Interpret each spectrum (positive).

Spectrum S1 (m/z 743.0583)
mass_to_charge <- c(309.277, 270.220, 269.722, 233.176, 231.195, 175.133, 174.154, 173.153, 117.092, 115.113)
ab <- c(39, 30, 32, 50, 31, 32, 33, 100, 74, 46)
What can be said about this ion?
Small ions: 117.092 C6H13O2+, 115.113 C7H15O+. It comes off at 7.9 min.

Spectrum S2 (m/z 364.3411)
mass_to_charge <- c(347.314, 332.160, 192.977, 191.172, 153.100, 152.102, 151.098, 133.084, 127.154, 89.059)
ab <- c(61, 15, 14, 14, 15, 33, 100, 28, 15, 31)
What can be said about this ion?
Ion formula probably C20H46NO4+. A better scan would help confirm this. Much of the strong signal is not assigned to this ion. It comes off at 7.6 min.

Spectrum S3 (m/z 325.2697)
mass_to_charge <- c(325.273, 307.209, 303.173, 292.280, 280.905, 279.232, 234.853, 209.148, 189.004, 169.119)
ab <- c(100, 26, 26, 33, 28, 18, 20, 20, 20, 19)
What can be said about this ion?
Ion formula probably C18H38NaO3+. This ion alone may not settle the call. It comes off at 7.7 min.

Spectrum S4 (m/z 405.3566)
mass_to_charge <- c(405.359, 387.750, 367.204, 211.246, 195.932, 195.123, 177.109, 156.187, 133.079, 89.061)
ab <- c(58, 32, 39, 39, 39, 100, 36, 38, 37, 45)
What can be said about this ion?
Ion formula probably C23H49O5+. A better scan would help confirm this. It comes off at 8.0 min.

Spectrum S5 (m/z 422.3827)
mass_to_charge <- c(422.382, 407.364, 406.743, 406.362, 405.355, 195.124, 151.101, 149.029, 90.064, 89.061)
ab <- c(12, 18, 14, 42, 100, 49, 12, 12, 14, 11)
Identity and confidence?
Ion formula probably C23H52NO5+. A better scan would help confirm this. It comes off at 7.9 min.

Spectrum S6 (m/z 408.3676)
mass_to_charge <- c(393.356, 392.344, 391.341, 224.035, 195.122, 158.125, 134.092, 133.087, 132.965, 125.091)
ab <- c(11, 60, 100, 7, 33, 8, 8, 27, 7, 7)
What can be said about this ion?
Likely formula C22H46O5 ([M+NH4]+, ion C22H50NO5+). A better scan would help confirm this. It comes off at 7.6 min.
Peaks: m/z 195.122 C8H19O5+; m/z 391.341 C22H47O5+ (NH3 lost)
Candidates for C22H46O5 [M+NH4]+, with the chance of each: 2-[2-[2-(2-tetradecoxyethoxy)ethoxy]ethoxy]ethanol, CCCCCCCCCCCCCCOCCOCCOCCOCCO: 24%; none of these: 76%

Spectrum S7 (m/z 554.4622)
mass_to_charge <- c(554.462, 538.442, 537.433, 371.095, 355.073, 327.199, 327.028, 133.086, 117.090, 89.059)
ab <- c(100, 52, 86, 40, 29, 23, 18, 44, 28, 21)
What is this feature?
Ion formula C29H64NO8+; adduct and structure open. A better scan would help confirm this. It comes off at 7.9 min.

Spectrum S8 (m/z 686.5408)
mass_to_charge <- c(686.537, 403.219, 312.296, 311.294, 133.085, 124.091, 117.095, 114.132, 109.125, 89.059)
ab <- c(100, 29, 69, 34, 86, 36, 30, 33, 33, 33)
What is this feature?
Ion formula probably C35H76NO11+. A better scan would help confirm this. Much of the strong signal is not assigned to this ion. It comes off at 7.8 min.

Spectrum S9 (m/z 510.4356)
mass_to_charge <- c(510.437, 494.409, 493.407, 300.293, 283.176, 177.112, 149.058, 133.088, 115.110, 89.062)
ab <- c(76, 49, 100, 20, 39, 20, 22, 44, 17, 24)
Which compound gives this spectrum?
Ion formula probably C27H60NO7+. It comes off at 7.9 min.

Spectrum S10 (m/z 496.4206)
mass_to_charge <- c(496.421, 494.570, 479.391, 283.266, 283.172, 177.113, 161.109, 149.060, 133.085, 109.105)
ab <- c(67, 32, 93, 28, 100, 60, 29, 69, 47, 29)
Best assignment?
Likely formula C26H54O7 ([M+NH4]+, ion C26H58NO7+). It comes off at 7.6 min.

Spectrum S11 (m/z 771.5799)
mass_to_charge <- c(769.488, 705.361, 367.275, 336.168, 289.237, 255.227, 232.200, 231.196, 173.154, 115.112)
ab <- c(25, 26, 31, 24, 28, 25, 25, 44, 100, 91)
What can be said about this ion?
Ion formula C40H83O13+; adduct and structure open. A better scan would help confirm this. Much of the strong signal is not assigned to this ion. It comes off at 7.6 min.

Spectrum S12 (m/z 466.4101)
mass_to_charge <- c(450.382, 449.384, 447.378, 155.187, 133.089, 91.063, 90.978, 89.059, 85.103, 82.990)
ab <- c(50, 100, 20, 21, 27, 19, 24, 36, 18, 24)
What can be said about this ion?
Ion formula probably C25H56NO6+. A better scan would help confirm this. Much of the strong signal is not assigned to this ion. It comes off at 8.0 min.

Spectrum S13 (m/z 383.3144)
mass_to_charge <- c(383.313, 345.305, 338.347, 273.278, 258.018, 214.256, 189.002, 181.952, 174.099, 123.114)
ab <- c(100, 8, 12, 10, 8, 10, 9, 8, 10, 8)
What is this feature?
Ion formula probably C21H44NaO4+. This ion alone may not settle the call. It comes off at 7.9 min.

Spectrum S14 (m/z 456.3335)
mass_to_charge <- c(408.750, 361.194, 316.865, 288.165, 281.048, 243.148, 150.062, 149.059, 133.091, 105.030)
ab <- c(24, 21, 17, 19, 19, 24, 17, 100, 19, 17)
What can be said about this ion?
Ion formula probably C25H46NO6+. Much of the strong signal is not assigned to this ion. It comes off at 7.7 min.

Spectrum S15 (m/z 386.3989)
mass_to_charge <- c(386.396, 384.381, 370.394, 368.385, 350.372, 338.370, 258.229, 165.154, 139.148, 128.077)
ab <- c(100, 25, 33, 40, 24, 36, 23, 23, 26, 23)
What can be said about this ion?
Ion formula probably C24H52NO2+. It comes off at 7.7 min.

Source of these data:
Species: Homo sapiens
Mass spectrometer: maXis
Material: skin swab, Foot
Method: C18 positive ESI, maXis Q-TOF
Treatment: common beauty products applied
Time: week 5.5
Clinical group: healthy
Title: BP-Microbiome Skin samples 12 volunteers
